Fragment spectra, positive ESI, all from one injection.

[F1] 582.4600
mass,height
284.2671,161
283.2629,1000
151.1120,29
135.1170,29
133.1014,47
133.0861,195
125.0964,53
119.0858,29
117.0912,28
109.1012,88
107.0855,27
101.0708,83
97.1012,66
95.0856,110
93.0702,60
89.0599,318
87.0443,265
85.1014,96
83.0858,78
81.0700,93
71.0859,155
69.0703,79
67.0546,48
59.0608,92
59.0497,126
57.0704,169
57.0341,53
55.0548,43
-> Tentatively CCCCCCCCCCCCCCCC(=O)OCCOCCOCCOCCOCCOCCOCCO or a related isomer (C30H60O9, [M+NH4]+). Confidence 0.69. Retention time: 5.3 min.
Possible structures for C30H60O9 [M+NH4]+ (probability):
- 69% CCCCCCCCCCCCCCCC(=O)OCCOCCOCCOCCOCCOCCOCCO
- 31% not listed
Assigned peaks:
- 55.0548 = C4H7+
- 57.0341 = C3H5O+
- 57.0704 = C4H9+
- 59.0497 = C3H7O+
- 67.0546 = C5H7+
- 69.0703 = C5H9+
- 71.0859 = C5H11+
- 81.0700 = C6H9+
- 83.0858 = C6H11+
- 85.1014 = C6H13+
- 87.0443 = C4H7O2+
- 89.0599 = C4H9O2+
- 93.0702 = C7H9+
- 95.0856 = C7H11+
- 97.1012 = C7H13+
- 109.1012 = C8H13+
- 125.0964 = C8H13O+
- 133.0861 = C6H13O3+
- 133.1014 = C10H13+
- 283.2629 = C18H35O2+

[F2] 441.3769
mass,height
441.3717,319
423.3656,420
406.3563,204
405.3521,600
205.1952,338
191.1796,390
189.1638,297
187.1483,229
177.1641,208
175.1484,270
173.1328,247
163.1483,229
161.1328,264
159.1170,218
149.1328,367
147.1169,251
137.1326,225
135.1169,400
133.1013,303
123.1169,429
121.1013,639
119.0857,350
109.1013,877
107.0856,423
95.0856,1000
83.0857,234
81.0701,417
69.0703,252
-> Losses from the precursor: H2O to 423.3656. Fragments with one fitting formula: 173.1328 C13H17+, 163.1483 C12H19+, 161.1328 C12H17+, 159.1170 C12H15+, 149.1328 C11H17+, 147.1169 C11H15+, 137.1326 C10H17+, 135.1169 C10H15+, 133.1013 C10H13+, 123.1169 C9H15+, 121.1013 C9H13+, 119.0857 C9H11+, 109.1013 C8H13+, 107.0856 C8H11+, 95.0856 C7H11+, 83.0857 C6H11+, 81.0701 C6H9+, 69.0703 C5H9+. Retention time: 5.3 min.

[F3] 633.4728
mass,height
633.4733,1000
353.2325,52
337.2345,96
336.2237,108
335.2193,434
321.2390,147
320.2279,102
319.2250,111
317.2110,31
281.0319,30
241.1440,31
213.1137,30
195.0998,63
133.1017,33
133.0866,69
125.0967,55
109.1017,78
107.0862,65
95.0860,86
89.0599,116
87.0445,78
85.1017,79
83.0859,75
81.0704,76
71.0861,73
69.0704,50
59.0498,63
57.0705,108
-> C36H66NaO7+; most likely C36H66O7 as [M+Na]+. No structure assigned. Confidence 0.75. Retention time: 5.3 min.
Assigned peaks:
- 57.0705 = C4H9+
- 59.0498 = C3H7O+
- 69.0704 = C5H9+
- 71.0861 = C5H11+
- 81.0704 = C6H9+
- 83.0859 = C6H11+
- 85.1017 = C6H13+
- 87.0445 = C4H7O2+
- 95.0860 = C7H11+
- 107.0862 = C8H11+
- 109.1017 = C8H13+
- 125.0967 = C8H13O+
- 133.1017 = C10H13+
- 195.0998 = C9H16NaO3+
- 213.1137 = C11H17O4+
- 241.1440 = C13H21O4+
- 319.2250 = C18H32NaO3+
- 321.2390 = C18H34NaO3+
- 335.2193 = C18H32NaO4+
- 337.2345 = C18H34NaO4+
- 633.4733 = C36H66NaO7+ precursor

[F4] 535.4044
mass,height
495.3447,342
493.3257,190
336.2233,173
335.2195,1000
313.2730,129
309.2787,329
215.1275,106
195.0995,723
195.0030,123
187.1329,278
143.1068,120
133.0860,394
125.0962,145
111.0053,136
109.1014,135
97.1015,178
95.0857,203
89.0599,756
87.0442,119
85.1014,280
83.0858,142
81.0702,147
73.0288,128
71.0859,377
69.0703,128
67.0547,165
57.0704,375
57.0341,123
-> Fragments with one fitting formula: 109.1014 C8H13+, 97.1015 C7H13+, 95.0857 C7H11+, 89.0599 C4H9O2+, 87.0442 C4H7O2+, 85.1014 C6H13+, 83.0858 C6H11+, 81.0702 C6H9+, 73.0288 C3H5O2+, 71.0859 C5H11+, 69.0703 C5H9+, 67.0547 C5H7+, 57.0704 C4H9+, 57.0341 C3H5O+. Possible markers: 89.0599 (polyethylene glycol unit). Retention time: 5.3 min.

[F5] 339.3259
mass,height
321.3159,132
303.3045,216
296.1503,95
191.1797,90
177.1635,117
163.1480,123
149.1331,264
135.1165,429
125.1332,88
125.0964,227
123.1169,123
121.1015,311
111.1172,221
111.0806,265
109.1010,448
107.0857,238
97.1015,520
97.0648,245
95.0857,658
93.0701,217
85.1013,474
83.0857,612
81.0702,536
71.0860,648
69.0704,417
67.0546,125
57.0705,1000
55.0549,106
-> Tentatively 8-hydroxydocosanoic acid, CCCCCCCCCCCCCCC(O)CCCCCCC(=O)O or a related isomer (C22H44O3, [M+H-H2O]+). Confidence 0.51. Retention time: 5.3 min.
Assigned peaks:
- 55.0549 = C4H7+
- 57.0705 = C4H9+
- 67.0546 = C5H7+
- 69.0704 = C5H9+
- 71.0860 = C5H11+
- 81.0702 = C6H9+
- 83.0857 = C6H11+
- 85.1013 = C6H13+
- 93.0701 = C7H9+
- 95.0857 = C7H11+
- 97.0648 = C6H9O+
- 97.1015 = C7H13+
- 107.0857 = C8H11+
- 109.1010 = C8H13+
- 111.0806 = C7H11O+
- 111.1172 = C8H15+
- 121.1015 = C9H13+
- 123.1169 = C9H15+
- 125.0964 = C8H13O+
- 125.1332 = C9H17+
- 135.1165 = C10H15+
- 149.1331 = C11H17+
- 163.1480 = C12H19+
- 177.1635 = C13H21+
- 303.3045 = C22H39+ loss of 2 H2O
- 321.3159 = C22H41O+ loss of H2O

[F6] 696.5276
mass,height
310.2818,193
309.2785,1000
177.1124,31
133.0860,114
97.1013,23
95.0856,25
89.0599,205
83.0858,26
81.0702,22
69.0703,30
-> Tentatively CCCCCCCCC=CCCCCCCCC(=O)OCCOCCOCCOCCOCCOCCOCCOCCOCCO or a related isomer (C36H70O11, [M+NH4]+). Class: Fatty Acyls. Confidence 0.65. Retention time: 5.3 min.
Possible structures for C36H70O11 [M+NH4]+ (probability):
- 65% CCCCCCCCC=CCCCCCCCC(=O)OCCOCCOCCOCCOCCOCCOCCOCCOCCO
- 35% not listed
Assigned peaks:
- 89.0599 = C4H9O2+
- 133.0860 = C6H13O3+
- 309.2785 = C20H37O2+

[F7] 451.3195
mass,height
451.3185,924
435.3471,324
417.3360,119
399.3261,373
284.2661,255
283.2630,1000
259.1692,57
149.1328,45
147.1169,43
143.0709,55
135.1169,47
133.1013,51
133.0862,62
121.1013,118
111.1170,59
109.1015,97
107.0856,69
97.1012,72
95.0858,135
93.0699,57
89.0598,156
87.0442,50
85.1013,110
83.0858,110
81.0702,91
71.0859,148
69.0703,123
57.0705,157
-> Fragments with one fitting formula: 143.0709 C7H11O3+, 133.1013 C10H13+, 121.1013 C9H13+, 111.1170 C8H15+, 109.1015 C8H13+, 107.0856 C8H11+, 97.1012 C7H13+, 95.0858 C7H11+, 93.0699 C7H9+, 89.0598 C4H9O2+, 85.1013 C6H13+, 83.0858 C6H11+, 81.0702 C6H9+, 71.0859 C5H11+, 69.0703 C5H9+, 57.0705 C4H9+. Possible markers: 89.0598 (polyethylene glycol unit). Retention time: 5.3 min.

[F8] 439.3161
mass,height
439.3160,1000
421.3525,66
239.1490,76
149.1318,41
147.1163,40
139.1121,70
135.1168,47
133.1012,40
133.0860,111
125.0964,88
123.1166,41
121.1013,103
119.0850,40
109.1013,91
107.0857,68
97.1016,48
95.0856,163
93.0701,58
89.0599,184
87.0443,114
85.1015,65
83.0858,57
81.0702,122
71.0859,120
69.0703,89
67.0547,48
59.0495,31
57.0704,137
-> Tentative formulas, best first: C24H43N2O5+ (score 0.51, explains 91%). If C24H43N2O5+: main product ions: 149.1318 C11H17+, 147.1163 C11H15+, 139.1121 C9H15O+, 135.1168 C10H15+, 133.1012 C10H13+, 125.0964 C8H13O+, 123.1166 C9H15+, 121.1013 C9H13+, 119.0850 C9H11+, 109.1013 C8H13+, 107.0857 C8H11+, 97.1016 C7H13+, 95.0856 C7H11+, 93.0701 C7H9+, 87.0443 C4H7O2+, 85.1015 C6H13+, 83.0858 C6H11+, 81.0702 C6H9+, 71.0859 C5H11+, 69.0703 C5H9+, 67.0547 C5H7+, 59.0495 C3H7O+, 57.0704 C4H9+. Retention time: 5.3 min.

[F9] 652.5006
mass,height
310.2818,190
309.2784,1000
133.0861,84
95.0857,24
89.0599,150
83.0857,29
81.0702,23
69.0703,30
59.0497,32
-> Tentatively CCCCCCCCC=CCCCCCCCC(=O)OCCOCCOCCOCCOCCOCCOCCOCCO or a related isomer (C34H66O10, [M+NH4]+). Class: Fatty Acyls. Confidence 0.59. Retention time: 5.3 min.
Possible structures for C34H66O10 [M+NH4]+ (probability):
- 59% CCCCCCCCC=CCCCCCCCC(=O)OCCOCCOCCOCCOCCOCCOCCOCCO
- 41% not listed
Assigned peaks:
- 309.2784 = C20H37O2+

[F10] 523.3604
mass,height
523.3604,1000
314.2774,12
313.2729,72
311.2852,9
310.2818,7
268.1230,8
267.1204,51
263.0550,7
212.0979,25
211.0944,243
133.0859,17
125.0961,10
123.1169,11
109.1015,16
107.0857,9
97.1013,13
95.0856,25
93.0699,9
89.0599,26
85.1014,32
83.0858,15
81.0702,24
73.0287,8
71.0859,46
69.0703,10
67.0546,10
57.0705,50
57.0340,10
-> Ion formula probably C28H52NaO7+. Retention time: 5.3 min.
Assigned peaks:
- 57.0340 = C3H5O+
- 57.0705 = C4H9+
- 69.0703 = C5H9+
- 71.0859 = C5H11+
- 81.0702 = C6H9+
- 83.0858 = C6H11+
- 85.1014 = C6H13+
- 95.0856 = C7H11+
- 97.1013 = C7H13+
- 109.1015 = C8H13+
- 123.1169 = C9H15+
- 125.0961 = C8H13O+
- 211.0944 = C9H16NaO4+
- 267.1204 = C12H20NaO5+
- 313.2729 = C19H37O3+
- 523.3604 = C28H52NaO7+ precursor

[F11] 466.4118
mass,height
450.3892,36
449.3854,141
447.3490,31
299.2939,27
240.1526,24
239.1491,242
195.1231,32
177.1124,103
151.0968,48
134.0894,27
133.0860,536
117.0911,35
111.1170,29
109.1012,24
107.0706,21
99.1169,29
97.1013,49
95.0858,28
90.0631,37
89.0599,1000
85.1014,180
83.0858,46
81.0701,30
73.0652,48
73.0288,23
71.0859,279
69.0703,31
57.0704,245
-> Tentatively CCCCCCCCCCCCCCCOCCOCCOCCOCCOCCO or a related isomer (C25H52O6, [M+NH4]+). Confidence 0.54. Retention time: 5.3 min.
Possible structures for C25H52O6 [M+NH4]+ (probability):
- 54% CCCCCCCCCCCCCCCOCCOCCOCCOCCOCCO
- 46% not listed
Assigned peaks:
- 57.0704 = C4H9+
- 71.0859 = C5H11+
- 73.0652 = C4H9O+
- 83.0858 = C6H11+
- 85.1014 = C6H13+
- 97.1013 = C7H13+
- 151.0968 = C6H15O4+
- 239.1491 = C10H23O6+
- 449.3854 = C25H53O6+ loss of NH3

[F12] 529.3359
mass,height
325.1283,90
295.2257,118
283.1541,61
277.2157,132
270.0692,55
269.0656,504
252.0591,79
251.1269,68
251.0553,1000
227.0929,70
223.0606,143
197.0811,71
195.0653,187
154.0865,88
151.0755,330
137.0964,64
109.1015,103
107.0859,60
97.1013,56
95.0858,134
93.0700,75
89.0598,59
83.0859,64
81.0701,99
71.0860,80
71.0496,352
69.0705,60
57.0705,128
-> Tentative formulas, best first: C26H50NaO9+ (score 0.10, explains 93%). Fragments with one fitting formula: 109.1015 C8H13+, 107.0859 C8H11+, 97.1013 C7H13+, 95.0858 C7H11+, 93.0700 C7H9+, 89.0598 C4H9O2+, 83.0859 C6H11+, 81.0701 C6H9+, 71.0860 C5H11+, 71.0496 C4H7O+, 69.0705 C5H9+, 57.0705 C4H9+. Retention time: 5.4 min.

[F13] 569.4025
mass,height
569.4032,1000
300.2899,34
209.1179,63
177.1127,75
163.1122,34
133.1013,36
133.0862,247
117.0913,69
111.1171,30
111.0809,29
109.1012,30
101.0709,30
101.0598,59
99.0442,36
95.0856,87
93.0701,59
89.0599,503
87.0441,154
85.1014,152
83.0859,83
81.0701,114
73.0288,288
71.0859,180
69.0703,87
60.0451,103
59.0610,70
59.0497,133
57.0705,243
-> C30H58NaO8+; most likely C30H58O8 as [M+Na]+. No structure assigned. Another ion of the same compound would help confirm this. Confidence 0.81. Retention time: 5.4 min.
Assigned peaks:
- 57.0705 = C4H9+
- 59.0497 = C3H7O+
- 69.0703 = C5H9+
- 71.0859 = C5H11+
- 73.0288 = C3H5O2+
- 81.0701 = C6H9+
- 83.0859 = C6H11+
- 85.1014 = C6H13+
- 87.0441 = C4H7O2+
- 93.0701 = C7H9+
- 95.0856 = C7H11+
- 99.0442 = C5H7O2+
- 101.0598 = C5H9O2+
- 109.1012 = C8H13+
- 111.0809 = C7H11O+
- 111.1171 = C8H15+
- 117.0913 = C6H13O2+
- 133.1013 = C10H13+
- 163.1122 = C11H15O+
- 209.1179 = C12H17O3+
- 569.4032 = C30H58NaO8+ precursor

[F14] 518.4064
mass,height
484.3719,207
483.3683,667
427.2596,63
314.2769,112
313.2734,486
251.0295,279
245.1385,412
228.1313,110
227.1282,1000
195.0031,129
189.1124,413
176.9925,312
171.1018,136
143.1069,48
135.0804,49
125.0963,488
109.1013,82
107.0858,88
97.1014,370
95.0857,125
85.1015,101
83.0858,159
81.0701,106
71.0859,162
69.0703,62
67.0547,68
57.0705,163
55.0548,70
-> Ion formula probably C28H56NO7+. Retention time: 5.4 min.
Assigned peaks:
- 55.0548 = C4H7+
- 57.0705 = C4H9+
- 67.0547 = C5H7+
- 69.0703 = C5H9+
- 71.0859 = C5H11+
- 81.0701 = C6H9+
- 83.0858 = C6H11+
- 85.1015 = C6H13+
- 95.0857 = C7H11+
- 97.1014 = C7H13+
- 107.0858 = C8H11+
- 109.1013 = C8H13+
- 125.0963 = C8H13O+
- 135.0804 = C9H11O+
- 143.1069 = C8H15O2+
- 171.1018 = C9H15O3+
- 189.1124 = C9H17O4+
- 227.1282 = C12H19O4+
- 245.1385 = C12H21O5+
- 313.2734 = C19H37O3+
- 483.3683 = C28H51O6+ loss of H2O + NH3

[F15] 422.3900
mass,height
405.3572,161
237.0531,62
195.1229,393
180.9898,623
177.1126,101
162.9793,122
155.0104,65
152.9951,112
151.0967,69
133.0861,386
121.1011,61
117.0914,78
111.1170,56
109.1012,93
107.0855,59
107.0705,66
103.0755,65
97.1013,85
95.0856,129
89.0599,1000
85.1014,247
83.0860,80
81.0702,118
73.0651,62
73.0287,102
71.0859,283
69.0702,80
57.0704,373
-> Fragments with one fitting formula: 121.1011 C9H13+, 111.1170 C8H15+, 109.1012 C8H13+, 107.0855 C8H11+, 107.0705 C4H11O3+, 97.1013 C7H13+, 95.0856 C7H11+, 89.0599 C4H9O2+, 85.1014 C6H13+, 83.0860 C6H11+, 81.0702 C6H9+, 73.0287 C3H5O2+, 71.0859 C5H11+, 69.0702 C5H9+, 57.0704 C4H9+. Possible markers: 89.0599 (polyethylene glycol unit). Retention time: 5.4 min.

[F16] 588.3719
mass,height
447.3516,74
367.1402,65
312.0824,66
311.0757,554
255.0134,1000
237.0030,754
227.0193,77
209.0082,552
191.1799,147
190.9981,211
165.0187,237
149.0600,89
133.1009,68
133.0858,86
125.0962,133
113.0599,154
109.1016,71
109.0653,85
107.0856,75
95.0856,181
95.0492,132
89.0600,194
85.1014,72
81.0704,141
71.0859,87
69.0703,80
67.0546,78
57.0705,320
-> Fragments with one fitting formula: 133.1009 C10H13+, 109.1016 C8H13+, 109.0653 C7H9O+, 107.0856 C8H11+, 95.0856 C7H11+, 89.0600 C4H9O2+, 85.1014 C6H13+, 81.0704 C6H9+, 71.0859 C5H11+, 69.0703 C5H9+, 67.0546 C5H7+, 57.0705 C4H9+. Possible markers: 89.0600 (polyethylene glycol unit). Retention time: 5.4 min.

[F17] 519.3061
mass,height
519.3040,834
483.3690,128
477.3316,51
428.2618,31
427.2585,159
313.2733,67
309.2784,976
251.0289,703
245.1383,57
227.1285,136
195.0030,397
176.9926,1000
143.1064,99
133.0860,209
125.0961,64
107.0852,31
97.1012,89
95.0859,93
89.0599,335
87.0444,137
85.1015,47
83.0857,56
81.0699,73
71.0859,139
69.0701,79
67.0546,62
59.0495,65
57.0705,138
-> Tentatively the lipid LPG O-18:1 (C24H49O8P, [M+Na]+). Another ion of the same compound would help confirm this. Confidence 0.68. Retention time: 5.4 min.
Assigned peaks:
- 57.0705 = C4H9+
- 59.0495 = C3H7O+
- 67.0546 = C5H7+
- 69.0701 = C5H9+
- 71.0859 = C5H11+
- 81.0699 = C6H9+
- 83.0857 = C6H11+
- 85.1015 = C6H13+
- 87.0444 = C4H7O2+
- 89.0599 = C4H9O2+
- 95.0859 = C7H11+
- 97.1012 = C7H13+
- 125.0961 = C8H13O+
- 133.0860 = C6H13O3+
- 143.1064 = C8H15O2+
- 176.9926 = C3H7NaO5P+
- 195.0030 = C3H9NaO6P+
- 227.1285 = C12H19O4+
- 245.1383 = C12H21O5+
- 251.0289 = C6H13NaO7P+
- 313.2733 = C19H37O3+
- 427.2585 = C21H41NaO5P+ loss of C3H8O3
- 519.3040 = C24H49NaO8P+ precursor

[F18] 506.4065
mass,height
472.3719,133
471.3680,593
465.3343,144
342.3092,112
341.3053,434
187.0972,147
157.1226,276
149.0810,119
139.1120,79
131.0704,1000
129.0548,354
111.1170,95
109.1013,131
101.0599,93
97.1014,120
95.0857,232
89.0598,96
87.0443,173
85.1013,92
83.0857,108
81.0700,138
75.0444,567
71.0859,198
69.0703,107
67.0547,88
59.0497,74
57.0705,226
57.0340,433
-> C27H56NO7+; most likely C27H52O7 as [M+NH4]+. No structure assigned. A better scan would help confirm this. Confidence 0.87. Retention time: 5.4 min.
Assigned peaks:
- 57.0340 = C3H5O+
- 57.0705 = C4H9+
- 59.0497 = C3H7O+
- 67.0547 = C5H7+
- 69.0703 = C5H9+
- 71.0859 = C5H11+
- 75.0444 = C3H7O2+
- 81.0700 = C6H9+
- 83.0857 = C6H11+
- 85.1013 = C6H13+
- 87.0443 = C4H7O2+
- 95.0857 = C7H11+
- 97.1014 = C7H13+
- 101.0599 = C5H9O2+
- 109.1013 = C8H13+
- 111.1170 = C8H15+
- 129.0548 = C6H9O3+
- 131.0704 = C6H11O3+
- 139.1120 = C9H15O+
- 149.0810 = C6H13O4+
- 157.1226 = C9H17O2+
- 187.0972 = C9H15O4+
- 341.3053 = C21H41O3+
- 471.3680 = C27H51O6+ loss of H2O + NH3

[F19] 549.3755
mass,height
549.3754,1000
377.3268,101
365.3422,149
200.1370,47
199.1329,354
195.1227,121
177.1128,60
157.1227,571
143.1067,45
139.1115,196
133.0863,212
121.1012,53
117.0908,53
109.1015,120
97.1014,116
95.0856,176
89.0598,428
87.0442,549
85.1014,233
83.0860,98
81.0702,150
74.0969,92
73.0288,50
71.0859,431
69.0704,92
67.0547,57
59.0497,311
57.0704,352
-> Ion formula probably C30H54NaO7+. Retention time: 5.4 min.
Assigned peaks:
- 57.0704 = C4H9+
- 59.0497 = C3H7O+
- 67.0547 = C5H7+
- 69.0704 = C5H9+
- 71.0859 = C5H11+
- 73.0288 = C3H5O2+
- 81.0702 = C6H9+
- 83.0860 = C6H11+
- 85.1014 = C6H13+
- 87.0442 = C4H7O2+
- 95.0856 = C7H11+
- 97.1014 = C7H13+
- 109.1015 = C8H13+
- 117.0908 = C6H13O2+
- 121.1012 = C9H13+
- 139.1115 = C9H15O+
- 143.1067 = C8H15O2+
- 157.1227 = C9H17O2+
- 195.1227 = C8H19O5+
- 199.1329 = C11H19O3+
- 365.3422 = C24H45O2+
- 377.3268 = C21H45O5+
- 549.3754 = C30H54NaO7+ precursor

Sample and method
Sample origin: Homo sapiens
Instrument: Q Exactive
Study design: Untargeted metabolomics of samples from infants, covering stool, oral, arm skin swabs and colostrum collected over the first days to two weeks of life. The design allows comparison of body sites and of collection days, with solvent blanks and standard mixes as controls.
Extract: ethanol-water (9:1)
Time: day 7
Method: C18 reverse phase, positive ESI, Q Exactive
Material: feces
MassIVE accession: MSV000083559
